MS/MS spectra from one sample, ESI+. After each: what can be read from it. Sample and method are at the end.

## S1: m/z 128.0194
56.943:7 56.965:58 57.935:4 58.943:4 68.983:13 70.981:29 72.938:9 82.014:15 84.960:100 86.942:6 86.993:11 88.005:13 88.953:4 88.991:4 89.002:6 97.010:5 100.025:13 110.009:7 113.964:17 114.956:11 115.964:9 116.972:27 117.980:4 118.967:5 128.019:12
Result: Reads as inorganic or metal-containing ion. Confidence 0.80. Retention time: 3.1 min.

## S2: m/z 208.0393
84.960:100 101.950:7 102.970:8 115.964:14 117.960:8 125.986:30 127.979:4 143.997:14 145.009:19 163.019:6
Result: Reads as calcium adduct ion (CaC7H10N3O2+). This scan alone may not settle the call. Confidence 0.79. Retention time: 3.2 min.

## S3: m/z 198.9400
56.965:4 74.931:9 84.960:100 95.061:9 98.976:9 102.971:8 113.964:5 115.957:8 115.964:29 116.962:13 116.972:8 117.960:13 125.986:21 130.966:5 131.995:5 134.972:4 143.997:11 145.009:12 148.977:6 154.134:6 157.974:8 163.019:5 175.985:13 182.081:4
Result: Reads as inorganic or metal-containing ion. Confidence 0.65. Retention time: 3.1 min.

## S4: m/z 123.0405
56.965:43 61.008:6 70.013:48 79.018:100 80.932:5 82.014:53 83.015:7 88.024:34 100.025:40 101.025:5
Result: Reads as magnesium adduct ion (MgC4H7N2O+). Confidence 0.75. Retention time: 3.1 min.

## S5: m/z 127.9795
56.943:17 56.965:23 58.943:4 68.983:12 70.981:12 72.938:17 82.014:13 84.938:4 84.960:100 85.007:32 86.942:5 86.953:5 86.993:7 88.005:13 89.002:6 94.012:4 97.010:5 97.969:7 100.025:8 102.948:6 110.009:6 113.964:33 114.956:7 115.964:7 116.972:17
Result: Reads as inorganic or metal-containing ion. Confidence 0.80. Retention time: 3.2 min.

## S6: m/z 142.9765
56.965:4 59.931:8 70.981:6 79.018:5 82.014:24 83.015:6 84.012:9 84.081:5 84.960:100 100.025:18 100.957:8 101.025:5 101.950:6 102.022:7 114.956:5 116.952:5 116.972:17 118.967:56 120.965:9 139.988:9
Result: Formula: undetermined. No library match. Retention time: 3.2 min.

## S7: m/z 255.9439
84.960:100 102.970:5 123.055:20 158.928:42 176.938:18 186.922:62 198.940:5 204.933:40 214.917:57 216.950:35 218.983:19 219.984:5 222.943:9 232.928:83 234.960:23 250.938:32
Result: Reads as inorganic or metal-containing ion. Confidence 0.80. Retention time: 3.2 min.

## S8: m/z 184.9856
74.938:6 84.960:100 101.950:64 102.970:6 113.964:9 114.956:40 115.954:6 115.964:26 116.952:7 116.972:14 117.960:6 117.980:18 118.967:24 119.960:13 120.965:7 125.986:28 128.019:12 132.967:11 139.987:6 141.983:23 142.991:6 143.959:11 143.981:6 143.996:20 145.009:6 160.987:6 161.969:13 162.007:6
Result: Reads as inorganic or metal-containing ion. Confidence 0.80. Retention time: 3.1 min.

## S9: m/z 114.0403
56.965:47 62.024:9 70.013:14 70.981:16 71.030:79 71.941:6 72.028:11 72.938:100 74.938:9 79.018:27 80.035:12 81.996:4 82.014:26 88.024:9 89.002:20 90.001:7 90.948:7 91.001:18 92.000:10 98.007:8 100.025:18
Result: Reads as magnesium adduct ion (MgC3H8NO2+). This scan alone may not settle the call. Confidence 0.72. Retention time: 3.2 min.

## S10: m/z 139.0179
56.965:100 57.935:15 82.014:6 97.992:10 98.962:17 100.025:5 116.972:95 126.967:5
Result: Reads as inorganic or metal-containing ion. Confidence 0.80. Retention time: 3.1 min.

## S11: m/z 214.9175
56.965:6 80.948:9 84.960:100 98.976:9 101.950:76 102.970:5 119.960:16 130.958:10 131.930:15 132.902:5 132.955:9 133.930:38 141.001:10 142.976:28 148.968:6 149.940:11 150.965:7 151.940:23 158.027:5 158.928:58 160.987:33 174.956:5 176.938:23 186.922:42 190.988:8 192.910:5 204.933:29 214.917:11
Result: Reads as inorganic or metal-containing ion. Confidence 0.80. Retention time: 3.1 min.

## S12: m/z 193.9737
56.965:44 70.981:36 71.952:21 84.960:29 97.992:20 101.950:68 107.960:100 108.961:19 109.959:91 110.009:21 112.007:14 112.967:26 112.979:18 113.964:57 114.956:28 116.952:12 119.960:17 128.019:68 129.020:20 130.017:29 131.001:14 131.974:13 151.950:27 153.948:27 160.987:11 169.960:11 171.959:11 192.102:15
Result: Reads as inorganic or metal-containing ion. Confidence 0.65. Retention time: 3.1 min.

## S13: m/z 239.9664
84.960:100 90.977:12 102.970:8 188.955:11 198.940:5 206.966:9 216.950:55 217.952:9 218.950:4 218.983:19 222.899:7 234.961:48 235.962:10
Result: Reads as inorganic or metal-containing ion. Confidence 0.80. Retention time: 3.1 min.

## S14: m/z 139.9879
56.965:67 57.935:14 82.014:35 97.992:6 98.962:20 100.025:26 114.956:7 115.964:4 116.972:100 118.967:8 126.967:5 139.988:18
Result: Reads as inorganic or metal-containing ion. Confidence 0.80. Retention time: 3.1 min.

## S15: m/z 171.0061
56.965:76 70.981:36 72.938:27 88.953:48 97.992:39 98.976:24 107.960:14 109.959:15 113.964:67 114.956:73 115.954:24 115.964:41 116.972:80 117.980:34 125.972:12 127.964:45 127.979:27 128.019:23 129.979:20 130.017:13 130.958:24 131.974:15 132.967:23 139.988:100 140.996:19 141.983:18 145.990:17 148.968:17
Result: Reads as inorganic or metal-containing ion. Confidence 0.80. Retention time: 3.1 min.

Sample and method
Sample origin: Nelumbo nucifera
Acquired on: Q Exactive
Study design: Lotus leaf (Nelumbinis Folium) was analysed by LC-MS/MS for a GNPS molecular networking workshop.
Sample metadata: material: leaf; method: Q Exactive
Data set: Workshop molecular network
